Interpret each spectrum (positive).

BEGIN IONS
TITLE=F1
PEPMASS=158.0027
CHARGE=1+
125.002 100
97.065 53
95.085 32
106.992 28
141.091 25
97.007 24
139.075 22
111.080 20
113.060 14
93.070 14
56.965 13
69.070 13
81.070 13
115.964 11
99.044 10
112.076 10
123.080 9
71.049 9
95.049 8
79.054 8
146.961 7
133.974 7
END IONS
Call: No annotation. Eluted at 1.3 min.

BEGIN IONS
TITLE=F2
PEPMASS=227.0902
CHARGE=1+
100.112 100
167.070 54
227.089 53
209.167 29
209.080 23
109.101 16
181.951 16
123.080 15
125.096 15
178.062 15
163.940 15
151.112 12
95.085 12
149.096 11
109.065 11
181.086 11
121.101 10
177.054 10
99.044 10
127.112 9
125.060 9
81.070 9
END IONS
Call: Losses from the precursor: H2O to 209.080, CH2O2 to 181.086, C2H4O2 to 167.070. Low-mass fragments fit 167.070 C9H11O3+, 151.112 C10H15O+, 149.096 C10H13O+, 127.112 C8H15O+, 125.096 C8H13O+, 125.060 C7H9O2+, 123.080 C8H11O+, 121.101 C9H13+, 109.101 C8H13+, 109.065 C7H9O+, 99.044 C5H7O2+, 95.085 C7H11+, 81.070 C6H9+. Eluted at 1.4 min.

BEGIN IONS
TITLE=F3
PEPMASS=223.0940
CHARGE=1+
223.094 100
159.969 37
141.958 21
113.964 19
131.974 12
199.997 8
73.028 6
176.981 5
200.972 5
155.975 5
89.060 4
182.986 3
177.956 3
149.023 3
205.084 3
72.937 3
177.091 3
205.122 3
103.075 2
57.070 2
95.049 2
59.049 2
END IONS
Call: Ion formula probably C10H16NaO4+. This ion alone may not settle the call. Eluted at 1.4 min.

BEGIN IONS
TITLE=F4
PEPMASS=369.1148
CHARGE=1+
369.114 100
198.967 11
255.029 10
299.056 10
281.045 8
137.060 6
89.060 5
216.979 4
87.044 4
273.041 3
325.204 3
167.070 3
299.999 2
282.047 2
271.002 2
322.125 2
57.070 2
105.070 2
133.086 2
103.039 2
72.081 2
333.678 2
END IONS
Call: Ion formula probably C15H22NaO9+. A better scan would help confirm this. Eluted at 1.5 min.

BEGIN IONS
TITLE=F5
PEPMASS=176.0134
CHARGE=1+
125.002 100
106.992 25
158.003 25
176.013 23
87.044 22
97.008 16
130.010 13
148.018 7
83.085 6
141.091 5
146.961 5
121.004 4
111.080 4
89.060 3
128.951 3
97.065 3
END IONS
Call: Losses from the precursor: H2O to 158.003. Eluted at 1.5 min.

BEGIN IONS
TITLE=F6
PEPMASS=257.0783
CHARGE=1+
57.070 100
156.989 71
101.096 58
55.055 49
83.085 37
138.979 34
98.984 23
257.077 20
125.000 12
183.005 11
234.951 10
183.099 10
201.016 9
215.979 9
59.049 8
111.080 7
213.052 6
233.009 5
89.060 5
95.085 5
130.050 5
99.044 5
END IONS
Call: Tentative formulas, best first: C8H18O7P+ (84% of fragment height); C13H14NaO4+ (77% of fragment height). If right, neutral C8H17O7P, [M+H]+. Under C8H18O7P+: assigned ions: 213.052 C6H14O6P+, 201.016 C4H10O7P+, 183.005 C4H8O6P+, 156.989 C2H6O6P+, 138.979 C2H4O5P+, 125.000 C2H6O4P+, 111.080 C7H11O+, 101.096 C6H13O+, 99.044 C5H7O2+, 98.984 H4O4P+, 95.085 C7H11+, 89.060 C4H9O2+, 83.085 C6H11+, 59.049 C3H7O+, 57.070 C4H9+, 55.055 C4H7+. Eluted at 1.5 min.

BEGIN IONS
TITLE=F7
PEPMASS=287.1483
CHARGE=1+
113.060 100 C6H9O2+
168.964 23
204.985 19
241.001 18
222.991 8
69.034 8 C4H5O+
178.970 7
185.081 7 C9H13O4+
56.965 6
243.099 6
153.055 4 C8H9O3+
57.070 4
197.012 4
125.060 3
254.088 3
END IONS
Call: Tentatively C=C(C)C(=O)OCCOCCOCCOC(=O)C(=C)C (C14H22O6, [M+H]+). Eluted at 1.5 min.
Candidates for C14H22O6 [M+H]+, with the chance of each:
  C=C(C)C(=O)OCCOCCOCCOC(=O)C(=C)C 52%
  CC=CC(=O)OCCOCCOCCOC(=O)C=CC 4%
  not listed 44%

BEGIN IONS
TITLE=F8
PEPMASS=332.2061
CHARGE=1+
149.060 100 C9H9O2+
167.070 41 C9H11O3+
137.060 38 C8H9O2+
275.109 17
87.044 13 C4H7O2+
105.033 7 C7H5O+
88.047 6
150.063 6
309.008 5
288.099 4
289.089 4
END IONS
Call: Ion C16H30NO6+, likely [M+NH4]+ of C16H26O6; structure open. A better scan would help confirm this. Eluted at 1.5 min.

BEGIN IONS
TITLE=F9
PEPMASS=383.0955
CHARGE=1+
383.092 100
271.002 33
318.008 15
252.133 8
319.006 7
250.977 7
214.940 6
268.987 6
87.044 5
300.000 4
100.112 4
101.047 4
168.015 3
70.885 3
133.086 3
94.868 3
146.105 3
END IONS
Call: Low-mass fragments fit 133.086 C6H13O3+, 100.112 C6H14N+, 87.044 C4H7O2+. Eluted at 1.5 min.

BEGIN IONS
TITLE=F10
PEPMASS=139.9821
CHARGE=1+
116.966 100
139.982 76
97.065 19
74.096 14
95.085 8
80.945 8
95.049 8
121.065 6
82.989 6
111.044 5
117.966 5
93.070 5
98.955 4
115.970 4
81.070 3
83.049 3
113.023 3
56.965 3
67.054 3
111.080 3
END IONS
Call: Unknown. Eluted at 1.5 min.

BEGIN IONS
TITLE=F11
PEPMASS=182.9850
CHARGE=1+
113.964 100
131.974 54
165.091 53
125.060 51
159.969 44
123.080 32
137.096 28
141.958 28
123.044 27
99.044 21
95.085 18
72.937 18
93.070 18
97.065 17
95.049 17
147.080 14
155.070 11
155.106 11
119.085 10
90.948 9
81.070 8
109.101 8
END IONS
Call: Reads as iron adduct ion (FeC5H7N2O2+). Eluted at 1.5 min.

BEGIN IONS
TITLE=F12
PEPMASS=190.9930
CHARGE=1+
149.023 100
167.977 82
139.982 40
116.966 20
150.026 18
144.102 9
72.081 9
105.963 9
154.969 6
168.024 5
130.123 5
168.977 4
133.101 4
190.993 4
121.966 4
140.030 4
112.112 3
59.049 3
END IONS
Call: Likely inorganic or metal-containing ion. Eluted at 1.6 min.

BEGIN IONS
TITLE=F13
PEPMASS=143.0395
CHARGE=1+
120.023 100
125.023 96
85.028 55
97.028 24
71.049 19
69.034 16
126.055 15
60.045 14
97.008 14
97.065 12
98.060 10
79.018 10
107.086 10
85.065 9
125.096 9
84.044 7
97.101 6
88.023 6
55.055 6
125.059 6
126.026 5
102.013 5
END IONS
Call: Low-mass fragments fit 98.060 C5H8NO+, 97.065 C6H9O+, 84.044 C4H6NO+, 71.049 C4H7O+, 69.034 C4H5O+. Eluted at 1.6 min.

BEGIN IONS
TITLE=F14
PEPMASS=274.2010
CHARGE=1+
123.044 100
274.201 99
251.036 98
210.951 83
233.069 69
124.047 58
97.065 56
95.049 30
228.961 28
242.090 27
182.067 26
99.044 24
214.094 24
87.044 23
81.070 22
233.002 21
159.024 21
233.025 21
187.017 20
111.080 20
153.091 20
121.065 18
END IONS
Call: Ion formula probably C14H28NO4+. Much of the strong signal is not assigned to this ion. Eluted at 1.6 min.

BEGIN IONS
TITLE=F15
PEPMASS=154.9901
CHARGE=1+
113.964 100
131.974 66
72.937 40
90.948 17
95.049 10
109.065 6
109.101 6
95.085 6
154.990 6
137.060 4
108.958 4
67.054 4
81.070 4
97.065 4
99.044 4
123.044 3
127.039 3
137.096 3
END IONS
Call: Likely inorganic or metal-containing ion. Eluted at 1.6 min.

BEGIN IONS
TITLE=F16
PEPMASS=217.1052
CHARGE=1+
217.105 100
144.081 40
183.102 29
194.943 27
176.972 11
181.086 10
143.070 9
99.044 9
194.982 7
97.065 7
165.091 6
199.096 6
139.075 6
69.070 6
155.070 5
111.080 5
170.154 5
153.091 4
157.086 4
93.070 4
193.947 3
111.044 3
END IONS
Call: Low-mass fragments fit 157.086 C8H13O3+, 155.070 C8H11O3+, 153.091 C9H13O2+, 143.070 C7H11O3+, 111.080 C7H11O+, 99.044 C5H7O2+, 97.065 C6H9O+, 93.070 C7H9+, 69.070 C5H9+. Eluted at 1.6 min.

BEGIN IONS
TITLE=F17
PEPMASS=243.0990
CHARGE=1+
57.070 100 C4H9+ from *CCCC
98.984 65 H4O4P+
101.096 59 C6H13O+ from *CCOCCCC
143.010 54 C2H8O5P+
55.055 53 C4H7+
243.099 48 C8H20O6P+ precursor
83.085 35 C6H11+
125.000 21 C2H6O4P+
102.091 20
203.052 10
199.073 10 C6H16O5P+ (C2H4O lost)
154.123 9
123.117 9
59.049 9 C3H7O+
226.143 8
81.070 8 C6H9+
123.080 7 C8H11O+
109.065 6 C7H9O+
113.060 6 C6H9O2+
99.044 6 C5H7O2+
95.085 5 C7H11+
187.036 5 C4H12O6P+ from *OCCOP(=O)(O)OCCO
END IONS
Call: Likely 2-butoxyethyl 2-hydroxyethyl hydrogen phosphate, CCCCOCCOP(=O)(O)OCCO (C8H19O6P, [M+H]+). Class: Organic phosphoric acids and derivatives. Eluted at 1.6 min.
Candidates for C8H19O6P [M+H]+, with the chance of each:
  2-butoxyethyl 2-hydroxyethyl hydrogen phosphate, CCCCOCCOP(=O)(O)OCCO 70%
  2-(2-butoxyethoxy)ethyl dihydrogen phosphate, CCCCOCCOCCOP(=O)(O)O 5%
  not listed 25%

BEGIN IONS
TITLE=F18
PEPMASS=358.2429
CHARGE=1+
87.044 100 C4H7O2+
103.039 53 C4H7O3+
175.096 41 C8H15O4+
89.060 36 C4H9O2+
133.086 21 C6H13O3+
263.148 21 C12H23O6+ (C3H13NO2 lost)
147.065 15 C6H11O4+
131.070 13 C6H11O3+
191.091 10 C8H15O5+
297.154 8
358.244 7 C15H36NO8+ precursor
335.047 7
177.112 6 C8H17O4+
139.039 5 C7H7O3+
341.181 3
END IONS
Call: Ion formula probably C15H36NO8+. This ion alone may not settle the call. Eluted at 1.6 min.

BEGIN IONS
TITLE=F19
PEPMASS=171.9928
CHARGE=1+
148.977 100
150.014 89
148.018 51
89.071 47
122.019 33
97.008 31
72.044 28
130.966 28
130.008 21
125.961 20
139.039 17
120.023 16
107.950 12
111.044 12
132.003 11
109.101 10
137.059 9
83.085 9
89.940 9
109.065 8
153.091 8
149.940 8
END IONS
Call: Likely inorganic or metal-containing ion. A better scan would help confirm this. Eluted at 1.6 min.

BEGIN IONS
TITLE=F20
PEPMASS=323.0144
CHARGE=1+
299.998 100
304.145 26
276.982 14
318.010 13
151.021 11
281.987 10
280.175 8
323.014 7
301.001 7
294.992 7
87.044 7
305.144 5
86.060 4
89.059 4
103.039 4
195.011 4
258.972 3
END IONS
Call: Reads as iron adduct ion (FeC12H15N2O3S+). Eluted at 1.7 min.

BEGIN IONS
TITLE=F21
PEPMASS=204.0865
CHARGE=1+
204.086 100 C8H14NO5+ precursor
139.982 65
114.055 65 C5H8NO2+ (C3H6O3 lost)
60.045 52 C2H6NO+
96.044 41 C5H6NO+
97.028 39 C5H5O2+
126.055 34 C6H8NO2+ (C2H6O3 lost)
168.065 23 C8H10NO3+ (2 H2O lost)
84.044 21 C4H6NO+
187.096 16
138.055 15 C7H8NO2+ (CH6O3 lost)
123.080 15
169.086 14
151.075 13
85.028 11 C4H5O2+
186.076 11 C8H12NO4+ (H2O lost)
99.044 10 C5H7O2+
110.060 10 C6H8NO+ (C2H6O4 lost)
68.049 9 C4H6N+
156.065 9 C7H10NO3+ (CH4O2 lost)
127.039 8 C6H7O3+ (C2H7NO2 lost)
117.055 7 C5H9O3+ (C3H5NO2 lost)
END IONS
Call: Composition C8H14NO5+; not identified further. Eluted at 1.7 min.

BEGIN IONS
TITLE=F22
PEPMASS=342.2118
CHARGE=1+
297.154 100 C12H25O8+ (C2H7N lost)
103.039 87 C4H7O3+
89.060 57 C4H9O2+
163.075 39 C10H11O2+
133.086 34 C6H13O3+
87.044 26 C4H7O2+
177.112 22 C8H17O4+
105.033 21 C7H5O+
131.070 20 C6H11O3+
181.049 19 C9H9O4+
342.212 19 C14H32NO8+ precursor
269.159 15 C11H25O7+ (C3H7NO lost)
175.096 13 C8H15O4+
147.065 13 C6H11O4+
251.148 11 C11H23O6+ (C3H9NO2 lost)
298.158 10
279.143 10 C12H23O7+ (C2H9NO lost)
163.095 9 C7H15O4+
191.091 9
85.028 6 C4H5O2+
127.039 5 C6H7O3+
103.075 5 C5H11O2+
END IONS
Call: Ion C14H32NO8+, likely [M+NH4]+ of C14H28O8; structure open. Eluted at 1.7 min.
Candidates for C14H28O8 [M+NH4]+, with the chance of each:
  CCOC(=O)COCCOCCOCCOCCOCCO 12%
  not listed 88%

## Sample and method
Source given for the study: built environment
Acquired on: Q Exactive
Surface location: floor_Lab
Method: C18 positive ESI Q Exactive Plus
Setting: research building
Extract: 50% ethanol
Material: linoleum surface swab
Title: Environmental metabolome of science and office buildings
